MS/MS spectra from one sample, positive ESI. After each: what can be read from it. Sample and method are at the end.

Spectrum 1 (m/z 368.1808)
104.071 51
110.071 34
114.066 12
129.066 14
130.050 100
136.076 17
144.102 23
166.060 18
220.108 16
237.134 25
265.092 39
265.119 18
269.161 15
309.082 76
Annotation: Best ion formula, uncertain: C17H26N3O6+. Likely class: Carboxylic acids and derivatives. (p = 0.61). It comes off at 97 s.
Annotated peaks: 269.161: C14H23NO4+•; 265.119: C13H17N2O4+; 220.108: C11H14N3O2+; 166.060: C7H8N3O2+; 144.102: C7H14NO2+; 136.076: C8H10NO+; 130.050: C5H8NO3+; 129.066: C5H9N2O2+; 114.066: C4H8N3O+; 110.071: C5H8N3+; 104.071: C4H10NO2+

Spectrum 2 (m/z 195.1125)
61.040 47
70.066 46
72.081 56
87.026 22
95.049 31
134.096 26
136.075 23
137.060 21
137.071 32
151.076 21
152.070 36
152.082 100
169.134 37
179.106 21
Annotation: Best ion formula, uncertain: C10H15N2O2+. (p = 0.57). It comes off at 94 s.
Annotated peaks: 152.070: C8H10NO2+; 151.076: C9H11O2+; 137.071: C7H9N2O+; 137.060: C8H9O2+; 136.075: C8H10NO+; 134.096: C9H12N+; 95.049: C6H7O+; 72.081: C4H10N+; 70.066: C4H8N+

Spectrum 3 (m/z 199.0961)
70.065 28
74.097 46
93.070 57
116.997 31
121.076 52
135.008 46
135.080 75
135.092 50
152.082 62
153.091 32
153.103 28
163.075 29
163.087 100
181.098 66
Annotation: Losses from the precursor: 2 H2O to 163.075, CH2O2 to 153.091, CH2O2 + H2O to 135.080. Fragments with one fitting formula: 153.103 C8H13N2O+, 152.082 C7H10N3O+, 135.092 C8H11N2+, 135.080 C9H11O+, 121.076 C7H9N2+, 93.070 C7H9+, 70.065 C4H8N+. No formula scored well. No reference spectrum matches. It comes off at 96 s.

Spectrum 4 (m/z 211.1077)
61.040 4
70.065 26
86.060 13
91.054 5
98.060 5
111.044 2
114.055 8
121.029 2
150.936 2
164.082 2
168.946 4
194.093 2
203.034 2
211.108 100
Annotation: Tentatively Cyclic-Pro-hyp, O=C1C2CC(O)CN2C(=O)C2CCCN12 or a related isomer (C10H14N2O3, [M+H]+). (p = 0.60). It comes off at 92 s.
Structure candidates for C10H14N2O3 [M+H]+, most likely first: Cyclic-Pro-hyp, O=C1C2CC(O)CN2C(=O)C2CCCN12 0.60; none of these 0.40
Annotated peaks: 211.108: precursor; 121.029: C7H5O2+; 114.055: C5H8NO2+; 111.044: C6H7O2+; 98.060: C5H8NO+; 91.054: C7H7+; 86.060: C4H8NO+; 70.065: C4H8N+

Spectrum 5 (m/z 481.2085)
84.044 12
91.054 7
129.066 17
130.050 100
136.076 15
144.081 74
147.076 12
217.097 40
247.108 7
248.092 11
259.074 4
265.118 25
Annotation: Fragments with one fitting formula: 147.076 C5H11N2O3+, 144.081 C10H10N+, 136.076 C8H10NO+, 130.050 C5H8NO3+, 129.066 C5H9N2O2+, 91.054 C7H7+, 84.044 C4H6NO+. No formula scored well. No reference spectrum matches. It comes off at 93 s.

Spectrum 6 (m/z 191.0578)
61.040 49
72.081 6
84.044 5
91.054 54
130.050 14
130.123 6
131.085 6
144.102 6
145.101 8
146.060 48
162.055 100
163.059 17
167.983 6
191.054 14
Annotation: Fragments with one fitting formula: 84.044 C4H6NO+, 72.081 C4H10N+. Formula candidates: C7H12ClN2O2+ (57% of fragment height). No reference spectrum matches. It comes off at 94 s.

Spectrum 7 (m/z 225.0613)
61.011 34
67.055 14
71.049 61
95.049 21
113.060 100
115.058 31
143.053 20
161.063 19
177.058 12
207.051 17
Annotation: C8H17O3S2+; most likely C8H16O3S2 as [M+H]+. No structure assigned. (p = 0.76). It comes off at 96 s.
Annotated peaks: 207.051: C8H15O2S2+; 177.058: C7H13O3S+; 161.063: C7H13O2S+; 143.053: C7H11OS+; 115.058: C6H11S+; 113.060: C6H9O2+; 95.049: C6H7O+; 71.049: C4H7O+; 67.055: C5H7+; 61.011: C2H5S+

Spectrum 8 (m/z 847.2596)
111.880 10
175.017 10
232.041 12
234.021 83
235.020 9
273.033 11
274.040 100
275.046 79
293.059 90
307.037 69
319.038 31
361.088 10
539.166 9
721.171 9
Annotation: Tentatively N6-Threonylcarbamoyladenosine, CC(O)C(NC(=O)Nc1ncnc2c1ncn2C1OC(CO)C(O)C1O)C(=O)O (C15H20N6O8, [2M+Na]+). This ion alone may not settle the call. (p = 0.61). It comes off at 97 s.
Annotated peaks: 232.041: C3H10N3O9+

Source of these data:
Sample origin: Homo sapiens
Instrument: Q Exactive
Clinical group: no diabetes, overweight
Material: urine
Method: C18 RP-UHPLC, positive mode, Q Exactive
Project: IIN - Seed Urine Data
